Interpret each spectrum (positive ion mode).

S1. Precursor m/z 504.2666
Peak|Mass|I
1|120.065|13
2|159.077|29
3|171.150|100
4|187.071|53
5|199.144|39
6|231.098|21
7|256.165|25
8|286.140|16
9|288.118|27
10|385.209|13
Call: Assigned ions: 187.071 C7H11N2O4+, 171.150 C9H19N2O+. Ion C21H38N5O9+, likely [M+H]+ of C21H37N5O9; structure open. Eluted at 36 s.
Candidates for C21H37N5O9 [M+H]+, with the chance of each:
CC(C)C(N)C(=O)NC(C(=O)NCC(=O)NC(CCC(=O)O)C(=O)NC(C(=O)O)C(C)O)C(C)C (in silico), p=12%
not listed, p=88%

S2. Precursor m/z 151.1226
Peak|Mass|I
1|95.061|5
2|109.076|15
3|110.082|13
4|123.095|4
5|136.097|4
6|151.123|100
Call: The ion is C9H15N2+. A better scan would help confirm this. Eluted at 47 s.

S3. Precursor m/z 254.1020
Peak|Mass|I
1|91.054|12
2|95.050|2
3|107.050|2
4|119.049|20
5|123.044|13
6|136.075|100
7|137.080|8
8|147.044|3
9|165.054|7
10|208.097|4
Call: Fragments: 136.075 C8H10NO+, 123.044 C7H7O2+, 119.049 C8H7O+, 91.054 C7H7+. Tentatively N-Lactoyl-tyrosine (N-Lac-Tyr), CC(O)C(=O)NC(Cc1ccc(O)cc1)C(=O)O (C12H15NO5, [M+H]+). Likely class: Carboxylic acids and derivatives. Eluted at 98 s.
Candidates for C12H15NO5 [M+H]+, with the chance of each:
N-Lactoyl-tyrosine (N-Lac-Tyr), CC(O)C(=O)NC(Cc1ccc(O)cc1)C(=O)O, p=67%
not listed, p=33%

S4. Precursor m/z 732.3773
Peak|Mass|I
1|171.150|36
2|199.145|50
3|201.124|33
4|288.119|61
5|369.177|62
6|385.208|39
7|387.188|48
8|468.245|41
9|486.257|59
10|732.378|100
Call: Ion C31H54N7O13+, likely [M+H]+ of C31H53N7O13; structure open. Eluted at 170 s.
Candidates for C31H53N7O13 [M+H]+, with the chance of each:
CC(C)C(N)C(=O)NC(C(=O)NCC(=O)NC(CCC(=O)O)C(=O)NC(C(=O)NC(C(=O)NC(CCC(=O)O)C(=O)O)C(C)C)C(C)O)C(C)C (in silico), p=17%
not listed, p=83%

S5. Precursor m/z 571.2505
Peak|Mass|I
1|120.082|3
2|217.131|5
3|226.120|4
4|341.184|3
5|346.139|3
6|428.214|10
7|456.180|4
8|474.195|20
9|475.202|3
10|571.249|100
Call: Tentative composition C25H36N6NaO8+. Another ion of the same compound would help confirm this. Eluted at 172 s.

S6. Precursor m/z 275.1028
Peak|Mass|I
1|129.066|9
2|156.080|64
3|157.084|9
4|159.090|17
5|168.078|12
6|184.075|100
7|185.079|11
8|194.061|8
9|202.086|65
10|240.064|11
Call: Tentative formulas, best first: C14H15N2O4+, score 0.81. If right, neutral C14H14N2O4, [M+H]+. Assuming C14H15N2O4+: fragments: 202.086 C12H12NO2+, 184.075 C12H10NO+, 156.080 C11H10N+. Eluted at 187 s.

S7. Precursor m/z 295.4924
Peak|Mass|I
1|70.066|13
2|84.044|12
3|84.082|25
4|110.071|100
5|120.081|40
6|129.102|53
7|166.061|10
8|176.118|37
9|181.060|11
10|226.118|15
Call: Small ions: 84.044 C4H6NO+. Eluted at 193 s.

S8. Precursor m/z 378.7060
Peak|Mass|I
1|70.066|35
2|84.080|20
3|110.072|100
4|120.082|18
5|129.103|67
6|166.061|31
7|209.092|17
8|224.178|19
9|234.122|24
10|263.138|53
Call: Small ions: 129.103 C6H13N2O+, 84.080 C5H10N+. Commonly read as 84.080 (lysine or pipecolate immonium), though other structures fit. Eluted at 195 s.

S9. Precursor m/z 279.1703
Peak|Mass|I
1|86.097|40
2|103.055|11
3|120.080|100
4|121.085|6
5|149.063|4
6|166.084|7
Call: Main product ions: 120.080 C8H10N+, 103.055 C8H7+, 86.097 C5H12N+. Tentatively H-Phe-Leu-OH, CC(C)CC(NC(=O)C(N)Cc1ccccc1)C(=O)O or a related isomer (C15H22N2O3, [M+H]+). Likely class: Carboxylic acids and derivatives. Eluted at 211 s.

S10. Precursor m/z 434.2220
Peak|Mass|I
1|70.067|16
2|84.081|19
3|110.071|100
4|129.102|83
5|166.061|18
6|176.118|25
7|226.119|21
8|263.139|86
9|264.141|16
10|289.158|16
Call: Tentative formulas, best first: C21H32N5O3S+, score 0.11. Small ions: 110.071 C5H8N3+, 84.081 C5H10N+. Commonly read as 110.071 (histidine immonium), 84.081 (lysine or pipecolate immonium), though other structures fit. Eluted at 214 s.

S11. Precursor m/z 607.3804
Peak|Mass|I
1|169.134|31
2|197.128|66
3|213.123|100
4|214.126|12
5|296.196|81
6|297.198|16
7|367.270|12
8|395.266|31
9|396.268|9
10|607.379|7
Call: Fragment formulas: 296.196 C15H26N3O3+, 213.123 C10H17N2O3+. Tentatively CC(C)C(NC(=O)C1CCCN1)C(=O)NC(C(=O)NC(C(=O)N1CCCC1C(=O)N1CCCC1C(=O)O)C(C)C)C(C)C or a related isomer (C30H50N6O7, [M+H]+). Eluted at 215 s.
Candidates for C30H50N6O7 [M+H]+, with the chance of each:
CC(C)C(NC(=O)C1CCCN1)C(=O)NC(C(=O)NC(C(=O)N1CCCC1C(=O)N1CCCC1C(=O)O)C(C)C)C(C)C, p=65%
CC(C)C(N)C(=O)N1CCCC1C(=O)NC(C(=O)NC(C(=O)N1CCCC1C(=O)N1CCCC1C(=O)O)C(C)C)C(C)C (in silico), p=4%
not listed, p=31%

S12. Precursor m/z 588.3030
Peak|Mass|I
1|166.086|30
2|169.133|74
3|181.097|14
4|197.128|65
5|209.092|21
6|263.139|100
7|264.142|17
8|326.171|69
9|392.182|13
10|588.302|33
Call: [M+H]+ of C29H41N5O8; probably CC(C)C(NC(=O)C1CCCN1)C(=O)NC(CCC(=O)O)C(=O)N1CCCC1C(=O)NC(Cc1ccccc1)C(=O)O or a near isomer. Likely class: Polypeptides. Eluted at 224 s.
Candidates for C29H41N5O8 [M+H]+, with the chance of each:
CC(C)C(NC(=O)C1CCCN1)C(=O)NC(CCC(=O)O)C(=O)N1CCCC1C(=O)NC(Cc1ccccc1)C(=O)O, p=80%
not listed, p=20%

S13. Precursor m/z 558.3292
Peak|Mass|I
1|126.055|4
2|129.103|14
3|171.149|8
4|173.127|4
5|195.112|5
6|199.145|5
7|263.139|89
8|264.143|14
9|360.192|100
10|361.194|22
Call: Fragment formulas: 360.192 C19H26N3O4+, 263.139 C14H19N2O3+, 195.112 C10H15N2O2+, 171.149 C9H19N2O+, 129.103 C6H13N2O+, 126.055 C6H8NO2+. [M+H]+ of C29H43N5O6; probably CC(C)C(N)C(=O)NC(C(=O)N1CCCC1C(=O)N1CCCC1C(=O)NC(Cc1ccccc1)C(=O)O)C(C)C or a near isomer. Likely class: Polypeptides. Eluted at 240 s.
Candidates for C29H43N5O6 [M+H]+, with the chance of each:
CC(C)C(N)C(=O)NC(C(=O)N1CCCC1C(=O)N1CCCC1C(=O)NC(Cc1ccccc1)C(=O)O)C(C)C, p=77%
not listed, p=23%

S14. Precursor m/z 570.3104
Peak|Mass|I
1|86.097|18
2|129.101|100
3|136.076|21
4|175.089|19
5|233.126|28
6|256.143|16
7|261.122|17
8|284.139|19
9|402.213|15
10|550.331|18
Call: Small ions: 136.076 C8H10NO+. Commonly read as 136.076 (tyrosine immonium), though other structures fit. Eluted at 250 s.

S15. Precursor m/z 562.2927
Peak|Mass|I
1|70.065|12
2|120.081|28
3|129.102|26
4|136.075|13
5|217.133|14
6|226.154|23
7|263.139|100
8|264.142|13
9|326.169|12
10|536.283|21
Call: Small ions: 120.081 C8H10N+, 70.065 C4H8N+. Commonly read as 120.081 (phenylalanine immonium), though other structures fit. Eluted at 254 s.

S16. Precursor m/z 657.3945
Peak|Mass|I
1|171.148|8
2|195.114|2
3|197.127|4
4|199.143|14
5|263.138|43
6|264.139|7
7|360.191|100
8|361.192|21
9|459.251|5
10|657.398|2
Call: Peaks explained: 360.191 C19H26N3O4+, 263.138 C14H19N2O3+, 199.143 C10H19N2O2+. [M+H]+ of C34H52N6O7; probably CC(C)C(N)C(=O)NC(C(=O)NC(C(=O)N1CCCC1C(=O)N1CCCC1C(=O)NC(Cc1ccccc1)C(=O)O)C(C)C)C(C)C or a near isomer. Likely class: Polypeptides. Eluted at 258 s.
Candidates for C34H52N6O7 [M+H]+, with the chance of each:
CC(C)C(N)C(=O)NC(C(=O)NC(C(=O)N1CCCC1C(=O)N1CCCC1C(=O)NC(Cc1ccccc1)C(=O)O)C(C)C)C(C)C, p=72%
not listed, p=28%

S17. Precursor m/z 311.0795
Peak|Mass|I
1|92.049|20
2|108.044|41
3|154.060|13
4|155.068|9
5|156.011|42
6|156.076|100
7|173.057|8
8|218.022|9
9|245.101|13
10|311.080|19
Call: Main product ions: 156.076 C6H10N3O2+, 156.011 C6H6NO2S+, 108.044 C6H6NO+. Likely Sulfadimethoxine, COc1cc(NS(=O)(=O)c2ccc(N)cc2)nc(OC)n1 (C12H14N4O4S, [M+H]+). Eluted at 263 s.
Candidates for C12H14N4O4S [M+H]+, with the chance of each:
Sulfadimethoxine, COc1cc(NS(=O)(=O)c2ccc(N)cc2)nc(OC)n1, p=79%
sulphamoprine, COc1cc(OC)nc(NS(=O)(=O)c2ccc(N)cc2)n1, p=9%
Sulfadoxine, COc1ncnc(NS(=O)(=O)c2ccc(N)cc2)c1OC, p=5%
not listed, p=7%

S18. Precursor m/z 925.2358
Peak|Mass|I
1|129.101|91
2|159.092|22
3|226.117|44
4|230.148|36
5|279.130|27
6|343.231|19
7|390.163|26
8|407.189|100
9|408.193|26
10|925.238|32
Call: Small ions: 159.092 C10H11N2+. Commonly read as 159.092 (tryptophan immonium), though other structures fit. Eluted at 270 s.

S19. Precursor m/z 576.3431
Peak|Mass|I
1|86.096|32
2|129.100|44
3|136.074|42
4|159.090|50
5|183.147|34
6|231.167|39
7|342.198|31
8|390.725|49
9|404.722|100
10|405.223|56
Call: No annotation. Eluted at 275 s.

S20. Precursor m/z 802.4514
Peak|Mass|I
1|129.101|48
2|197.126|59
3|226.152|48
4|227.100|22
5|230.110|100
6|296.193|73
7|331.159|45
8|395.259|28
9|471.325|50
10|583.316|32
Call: Unassigned. Eluted at 281 s.

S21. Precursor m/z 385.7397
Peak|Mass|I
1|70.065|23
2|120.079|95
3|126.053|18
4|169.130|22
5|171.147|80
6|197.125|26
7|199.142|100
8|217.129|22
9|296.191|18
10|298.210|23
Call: Small ions: 70.065 C4H8N+. Commonly read as 70.065 (proline immonium), though other structures fit. Eluted at 286 s.

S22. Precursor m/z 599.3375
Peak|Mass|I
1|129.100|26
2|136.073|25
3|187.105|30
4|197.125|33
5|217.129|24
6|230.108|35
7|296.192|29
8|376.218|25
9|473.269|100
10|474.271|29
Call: Unassigned. Eluted at 288 s.

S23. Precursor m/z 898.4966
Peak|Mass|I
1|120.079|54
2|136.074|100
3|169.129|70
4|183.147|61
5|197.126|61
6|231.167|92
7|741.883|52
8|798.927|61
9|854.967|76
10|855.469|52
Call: Not annotated. Eluted at 308 s.

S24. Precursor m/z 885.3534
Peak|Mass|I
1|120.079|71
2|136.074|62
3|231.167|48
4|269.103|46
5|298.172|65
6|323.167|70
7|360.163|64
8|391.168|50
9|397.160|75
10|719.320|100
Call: Not annotated. Eluted at 310 s.

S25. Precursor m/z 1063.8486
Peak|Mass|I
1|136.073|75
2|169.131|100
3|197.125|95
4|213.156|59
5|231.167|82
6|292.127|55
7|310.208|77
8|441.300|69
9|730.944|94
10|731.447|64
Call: No confident match or formula. Eluted at 311 s.

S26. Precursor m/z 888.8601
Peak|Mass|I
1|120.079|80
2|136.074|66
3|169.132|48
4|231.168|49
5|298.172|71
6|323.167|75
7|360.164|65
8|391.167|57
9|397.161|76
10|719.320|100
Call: Not annotated. Eluted at 313 s.

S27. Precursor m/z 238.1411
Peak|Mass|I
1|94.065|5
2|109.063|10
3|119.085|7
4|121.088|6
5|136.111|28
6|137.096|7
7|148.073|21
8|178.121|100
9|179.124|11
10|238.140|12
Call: Mass differences fit C2H4O2 to 178.121. Eluted at 329 s.

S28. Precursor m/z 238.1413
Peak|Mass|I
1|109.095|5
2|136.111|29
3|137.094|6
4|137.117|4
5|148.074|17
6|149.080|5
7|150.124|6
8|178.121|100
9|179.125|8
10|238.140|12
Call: Mass differences fit C2H4O2 to 178.121. Small ions: 150.124 C5H16N3O2+. Eluted at 331 s.

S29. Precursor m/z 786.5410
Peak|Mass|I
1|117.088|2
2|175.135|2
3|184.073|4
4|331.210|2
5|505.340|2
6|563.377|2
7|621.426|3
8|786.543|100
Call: Tentative composition C46H77NO7P+. A better scan would help confirm this. Eluted at 605 s.

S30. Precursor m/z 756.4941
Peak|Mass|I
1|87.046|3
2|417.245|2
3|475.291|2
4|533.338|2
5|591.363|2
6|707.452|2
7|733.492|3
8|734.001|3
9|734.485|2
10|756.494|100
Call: Tentative composition C44H71NO7P+. A better scan would help confirm this. Eluted at 616 s.

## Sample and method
Source given for the study: food fermentation metagenome
MS platform: maXis
Preparation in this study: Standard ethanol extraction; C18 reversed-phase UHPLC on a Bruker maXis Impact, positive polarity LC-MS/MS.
Sample: material: midnight moon cheese; extract: ethanol; method: C18 RP-UHPLC, positive, maXis Impact; food category: Cheese_goat_semi_hard_or_soft
Dataset: GFOP - Food - Plate7 cheese
MassIVE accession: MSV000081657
